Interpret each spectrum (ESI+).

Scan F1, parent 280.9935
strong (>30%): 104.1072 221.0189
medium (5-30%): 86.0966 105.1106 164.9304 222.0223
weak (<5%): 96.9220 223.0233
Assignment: No annotation. RT 0.2 min.

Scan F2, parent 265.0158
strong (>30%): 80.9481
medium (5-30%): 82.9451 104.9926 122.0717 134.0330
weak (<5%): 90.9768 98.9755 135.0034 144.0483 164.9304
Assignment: Likely inorganic or metal-containing ion. (p = 0.80). RT 0.2 min.

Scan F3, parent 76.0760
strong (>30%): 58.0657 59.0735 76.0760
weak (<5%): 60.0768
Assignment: Mass differences fit H2O to 58.0657. [M+H]+ of C3H9NO, probably Trimethylamine N-oxide, C[N+](C)(C)[O-]. Class: Organonitrogen compounds. (p = 0.79). RT 0.3 min.
Ranked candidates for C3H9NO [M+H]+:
- 0.79 Trimethylamine N-oxide, C[N+](C)(C)[O-]
- 0.21 other

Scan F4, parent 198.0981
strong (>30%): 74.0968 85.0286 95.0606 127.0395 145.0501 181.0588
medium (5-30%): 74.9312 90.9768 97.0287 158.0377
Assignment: Assigned ions: 145.0501 C6H9O4+, 127.0395 C6H7O3+, 97.0287 C5H5O2+, 85.0286 C4H5O2+, 74.0968 C4H12N+. Tentative composition C6H16NO6+. (p = 0.66). RT 0.6 min.

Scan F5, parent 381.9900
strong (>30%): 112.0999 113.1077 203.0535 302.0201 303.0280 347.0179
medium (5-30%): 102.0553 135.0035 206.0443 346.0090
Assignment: Low-mass fragments fit 113.1077 C6H13N2+, 102.0553 C4H8NO2+. RT 0.7 min.

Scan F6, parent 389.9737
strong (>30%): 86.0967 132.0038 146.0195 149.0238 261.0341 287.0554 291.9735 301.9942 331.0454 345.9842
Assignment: Mass differences fit CO2 to 345.9842. Low-mass fragments fit 86.0967 C5H12N+. Commonly read as 86.0967 (leucine or isoleucine immonium), though other structures fit. RT 0.8 min.

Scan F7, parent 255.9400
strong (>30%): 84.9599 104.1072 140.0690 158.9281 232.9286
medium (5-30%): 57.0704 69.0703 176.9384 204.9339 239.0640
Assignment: Not annotated. RT 1.5 min.

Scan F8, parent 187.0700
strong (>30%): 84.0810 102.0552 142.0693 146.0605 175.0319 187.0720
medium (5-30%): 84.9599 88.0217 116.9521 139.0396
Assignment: Low-mass fragments fit 139.0396 C7H7O3+, 102.0552 C4H8NO2+, 84.0810 C5H10N+. Commonly read as 84.0810 (lysine or pipecolate immonium), though other structures fit. RT 1.6 min.

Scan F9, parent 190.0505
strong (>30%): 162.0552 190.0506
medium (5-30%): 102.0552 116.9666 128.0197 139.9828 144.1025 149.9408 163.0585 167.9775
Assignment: Mass differences fit CO to 162.0552. Likely formula C10H7NO3 ([M+H]+, ion C10H8NO3+). RT 1.6 min.

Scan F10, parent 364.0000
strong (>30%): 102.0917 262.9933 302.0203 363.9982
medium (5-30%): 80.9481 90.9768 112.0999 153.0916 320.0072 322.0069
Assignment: Unknown. RT 2.3 min.

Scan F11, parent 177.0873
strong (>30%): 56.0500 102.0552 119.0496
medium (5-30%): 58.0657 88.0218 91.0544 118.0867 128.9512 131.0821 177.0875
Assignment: Mass differences fit C2H5NO2 to 102.0552. Peaks explained: 102.0552 C4H8NO2+, 58.0657 C3H8N+, 56.0500 C3H6N+. Tentatively Ethylenediaminediacetic acid, O=C(O)CNCCNCC(=O)O (C6H12N2O4, [M+H]+). Class: Carboxylic acids and derivatives. (p = 0.60). RT 2.7 min.
Ranked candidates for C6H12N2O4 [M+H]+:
- 0.60 Ethylenediaminediacetic acid, O=C(O)CNCCNCC(=O)O
- 0.10 2-amino-3-(carboxymethylamino)butanoic acid, CC(NCC(=O)O)C(N)C(=O)O
- 0.06 2-amino-4-(2-aminoacetyl)oxybutanoic acid, NCC(=O)OCCC(N)C(=O)O
- 0.24 other

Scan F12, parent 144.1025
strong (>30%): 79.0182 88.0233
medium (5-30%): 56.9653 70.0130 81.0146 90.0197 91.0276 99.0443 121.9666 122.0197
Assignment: Tentative composition C7H14NO2+. Much of the strong signal is not assigned to this ion. RT 3.0 min.

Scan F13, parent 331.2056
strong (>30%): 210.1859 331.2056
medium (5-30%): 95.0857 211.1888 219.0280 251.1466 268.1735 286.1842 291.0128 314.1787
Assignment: Mass differences fit NH3 to 314.1787, CH3NO to 286.1842. Tentative composition C16H31N2O3S+. This scan alone may not settle the call. (p = 0.77). RT 3.1 min.

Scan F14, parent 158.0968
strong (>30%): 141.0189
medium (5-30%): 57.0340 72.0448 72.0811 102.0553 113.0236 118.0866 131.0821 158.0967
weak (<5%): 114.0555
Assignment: Unknown. RT 3.3 min.

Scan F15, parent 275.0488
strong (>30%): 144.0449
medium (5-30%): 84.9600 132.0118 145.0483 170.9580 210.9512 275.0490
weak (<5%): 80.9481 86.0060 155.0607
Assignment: Tentative formulas, best first: C13H11N2O3S+, score 0.47. RT 3.5 min.

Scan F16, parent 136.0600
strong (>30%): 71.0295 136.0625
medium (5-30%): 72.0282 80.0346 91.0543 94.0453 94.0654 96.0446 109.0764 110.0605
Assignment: Not annotated. RT 3.6 min.

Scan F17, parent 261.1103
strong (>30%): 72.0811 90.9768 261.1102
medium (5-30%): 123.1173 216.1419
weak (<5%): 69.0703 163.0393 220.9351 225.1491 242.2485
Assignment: Likely inorganic or metal-containing ion. This scan alone may not settle the call. (p = 0.78). RT 3.6 min.

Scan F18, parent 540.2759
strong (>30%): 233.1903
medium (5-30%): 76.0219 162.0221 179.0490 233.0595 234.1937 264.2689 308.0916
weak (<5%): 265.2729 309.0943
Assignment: Main product ions: 308.0916 C10H18N3O6S+, 233.1903 C16H25O+, 162.0221 C5H8NO3S+. Tentative composition C26H42N3O7S+. Class: Carboxylic acids and derivatives. (p = 0.78). RT 3.8 min.

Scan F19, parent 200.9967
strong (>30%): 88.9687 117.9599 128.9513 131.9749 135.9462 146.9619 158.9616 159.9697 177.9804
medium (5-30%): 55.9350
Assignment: Likely inorganic or metal-containing ion. (p = 0.80). RT 4.0 min.

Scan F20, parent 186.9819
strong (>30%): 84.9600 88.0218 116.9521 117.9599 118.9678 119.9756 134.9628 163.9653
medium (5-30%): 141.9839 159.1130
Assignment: Likely inorganic or metal-containing ion. This scan alone may not settle the call. (p = 0.77). RT 4.5 min.

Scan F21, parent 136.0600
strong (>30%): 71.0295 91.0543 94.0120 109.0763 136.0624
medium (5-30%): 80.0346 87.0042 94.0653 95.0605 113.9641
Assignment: Mass differences fit C3H6 to 94.0120. RT 4.6 min.

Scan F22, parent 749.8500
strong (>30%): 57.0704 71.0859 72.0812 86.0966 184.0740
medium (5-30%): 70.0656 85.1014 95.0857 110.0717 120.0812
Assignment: Low-mass fragments fit 120.0812 C8H10N+, 95.0857 C7H11+, 86.0966 C5H12N+, 85.1014 C6H13+, 72.0812 C4H10N+, 71.0859 C5H11+, 70.0656 C4H8N+, 57.0704 C4H9+. Commonly read as 120.0812 (phenylalanine immonium), 70.0656 (proline immonium), though other structures fit. RT 4.7 min.

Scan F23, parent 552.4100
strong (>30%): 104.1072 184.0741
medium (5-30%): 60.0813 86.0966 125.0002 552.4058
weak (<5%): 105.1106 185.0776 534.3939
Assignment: Low-mass fragments fit 104.1072 C5H14NO+, 86.0966 C5H12N+, 60.0813 C3H10N+. Commonly read as 104.1072 (choline), though other structures fit. RT 4.7 min.

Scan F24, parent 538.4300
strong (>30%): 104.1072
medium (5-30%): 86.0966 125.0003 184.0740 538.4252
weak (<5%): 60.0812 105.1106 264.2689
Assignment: Low-mass fragments fit 104.1072 C5H14NO+, 86.0966 C5H12N+. Commonly read as 104.1072 (choline), though other structures fit. Tentative formulas, best first: C28H60NO8+, score 0.13. RT 5.2 min.

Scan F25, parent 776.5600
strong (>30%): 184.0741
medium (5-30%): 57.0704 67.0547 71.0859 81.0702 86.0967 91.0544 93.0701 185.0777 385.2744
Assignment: Fragments: 184.0741 C5H15NO4P+, 93.0701 C7H9+, 86.0967 C5H12N+, 71.0859 C5H11+, 67.0547 C5H7+, 57.0704 C4H9+. Tentative composition C45H79NO7P+. (p = 0.85). RT 5.7 min.

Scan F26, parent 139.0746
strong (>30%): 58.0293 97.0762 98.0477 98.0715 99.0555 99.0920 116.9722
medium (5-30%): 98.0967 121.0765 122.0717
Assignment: Low-mass fragments fit 99.0555 C4H7N2O+, 97.0762 C5H9N2+. RT 5.9 min.

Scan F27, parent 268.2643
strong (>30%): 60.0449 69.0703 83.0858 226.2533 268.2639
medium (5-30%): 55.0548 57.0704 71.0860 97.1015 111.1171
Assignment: Mass differences fit C2H2O to 226.2533. Fragments: 226.2533 C15H32N+, 111.1171 C8H15+, 97.1015 C7H13+, 83.0858 C6H11+, 69.0703 C5H9+, 60.0449 C2H6NO+. Tentative composition C17H34NO+. (p = 0.88). RT 7.0 min.

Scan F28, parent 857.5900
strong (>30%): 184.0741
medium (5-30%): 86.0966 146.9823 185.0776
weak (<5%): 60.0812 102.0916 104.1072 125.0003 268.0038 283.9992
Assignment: Tentative composition C48H84NNaO8P+. The selected precursor is its M+1 isotope peak. (p = 0.56). RT 7.5 min.

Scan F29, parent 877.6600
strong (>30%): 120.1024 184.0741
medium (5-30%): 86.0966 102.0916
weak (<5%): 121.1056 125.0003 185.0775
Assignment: Low-mass fragments fit 120.1024 C5H14NO2+, 86.0966 C5H12N+. RT 7.7 min.

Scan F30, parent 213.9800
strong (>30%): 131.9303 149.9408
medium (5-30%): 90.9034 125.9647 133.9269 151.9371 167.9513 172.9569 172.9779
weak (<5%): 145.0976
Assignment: Likely inorganic or metal-containing ion. (p = 0.80). RT 7.9 min.

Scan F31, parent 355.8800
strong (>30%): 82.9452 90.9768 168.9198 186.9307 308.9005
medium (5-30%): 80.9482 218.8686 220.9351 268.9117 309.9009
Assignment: Likely inorganic or metal-containing ion. (p = 0.65). RT 7.9 min.

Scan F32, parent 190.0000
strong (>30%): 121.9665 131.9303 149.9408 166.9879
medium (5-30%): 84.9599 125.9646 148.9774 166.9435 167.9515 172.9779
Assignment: Likely inorganic or metal-containing ion. (p = 0.80). RT 8.3 min.

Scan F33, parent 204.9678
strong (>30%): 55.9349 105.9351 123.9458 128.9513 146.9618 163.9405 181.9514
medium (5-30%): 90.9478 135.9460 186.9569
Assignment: Likely inorganic or metal-containing ion. (p = 0.80). RT 8.6 min.

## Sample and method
Source: Mus musculus
Mass spectrometer: Q Exactive
Preparation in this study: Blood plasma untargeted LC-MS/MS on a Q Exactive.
This injection: material: blood plasma; time: 10 weeks
Study: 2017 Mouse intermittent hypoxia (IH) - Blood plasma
